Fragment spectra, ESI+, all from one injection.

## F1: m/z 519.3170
strong (>30%): 100.1123 [C6H14N+] 114.1278 [C7H16N+] 420.2119 [C21H30N3O6+ (C6H13N lost)]
medium (5-30%): 72.0813 [C4H10N+] 248.1278 [C14H18NO3+] 321.1439 [C16H21N2O5+] 488.2748 [C26H38N3O6+ (CH5N lost)]
weak (<5%): 177.0545 265.1544 389.2055 392.2149 501.1987 519.3202 [C27H43N4O6+ (precursor)]
Annotation: Ion C27H43N4O6+, likely [M+H]+ of C27H42N4O6; structure open. A better scan would help confirm this. (p = 0.80). Observed at 273 s.

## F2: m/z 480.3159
strong (>30%): 133.1010 [C10H13+] 143.1064 [C8H15O2+] 167.1426 [C11H19O+] 219.1739 [C15H23O+] 237.1844 [C15H25O2+] 317.0646 318.0682
medium (5-30%): 71.0497 [C4H7O+] 85.0288 [C4H5O2+] 95.0858 [C7H11+] 100.1123 107.0858 [C8H11+] 109.1013 [C8H13+] 121.1011 [C9H13+] 125.0957 [C8H13O+] 130.0647 147.1165 [C11H15+] 149.1320 [C11H17+] 159.0913 159.1162 [C12H15+] 161.1321 [C12H17+] 201.1631 [C15H21+]
Annotation: Ion C23H46NO9+, likely [M+NH4]+ of C23H42O9; structure open. (p = 0.89). Observed at 275 s.

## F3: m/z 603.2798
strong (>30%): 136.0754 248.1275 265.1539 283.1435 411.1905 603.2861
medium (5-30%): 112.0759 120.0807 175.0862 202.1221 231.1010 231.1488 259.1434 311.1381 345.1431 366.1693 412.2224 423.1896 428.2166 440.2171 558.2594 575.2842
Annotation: Tentative formulas, best first: C33H39N4O7+ (score 0.15, explains 100%). Mass differences fit CO to 575.2842, CH3NO to 558.2594. By mass alone: 120.0807 C8H10N+, 112.0759 C6H10NO+. Observed at 276 s.

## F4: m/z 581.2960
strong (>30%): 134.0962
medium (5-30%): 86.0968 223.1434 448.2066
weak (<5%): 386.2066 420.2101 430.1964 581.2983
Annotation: By mass alone: 134.0962 C9H12N+, 86.0968 C5H12N+. Observed at 278 s.

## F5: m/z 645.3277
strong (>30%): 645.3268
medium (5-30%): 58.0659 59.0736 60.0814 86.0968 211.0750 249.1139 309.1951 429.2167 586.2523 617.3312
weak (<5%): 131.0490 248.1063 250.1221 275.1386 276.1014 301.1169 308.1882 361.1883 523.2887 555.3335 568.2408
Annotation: Mass differences fit CO to 617.3312. By mass alone: 86.0968 C5H12N+, 60.0814 C3H10N+, 58.0659 C3H8N+. Observed at 280 s.

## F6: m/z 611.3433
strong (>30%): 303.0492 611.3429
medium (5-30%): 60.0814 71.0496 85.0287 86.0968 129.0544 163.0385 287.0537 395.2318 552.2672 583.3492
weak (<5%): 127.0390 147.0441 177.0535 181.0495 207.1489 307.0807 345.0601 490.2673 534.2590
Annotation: Mass differences fit CO to 583.3492. By mass alone: 86.0968 C5H12N+, 85.0287 C4H5O2+, 71.0496 C4H7O+, 60.0814 C3H10N+. Observed at 282 s.

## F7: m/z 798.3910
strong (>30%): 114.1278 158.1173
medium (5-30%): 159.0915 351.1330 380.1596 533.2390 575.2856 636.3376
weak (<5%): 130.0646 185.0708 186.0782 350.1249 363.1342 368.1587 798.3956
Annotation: By mass alone: 159.0915 C10H11N2+, 114.1278 C7H16N+. Observed at 282 s.

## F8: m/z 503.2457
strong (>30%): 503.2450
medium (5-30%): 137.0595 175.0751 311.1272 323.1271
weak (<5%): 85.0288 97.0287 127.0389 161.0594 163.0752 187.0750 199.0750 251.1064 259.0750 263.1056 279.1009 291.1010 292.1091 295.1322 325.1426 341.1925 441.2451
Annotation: Mass differences fit C6H10O5 to 341.1925. By mass alone: 85.0288 C4H5O2+. Observed at 283 s.

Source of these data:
Sample origin: Ceanothus americanus
Instrument: Orbitrap Fusion
Material: leaf
Setting: botanical garden, adult live plants
Project: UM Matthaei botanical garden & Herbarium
Tags: Plant peptides
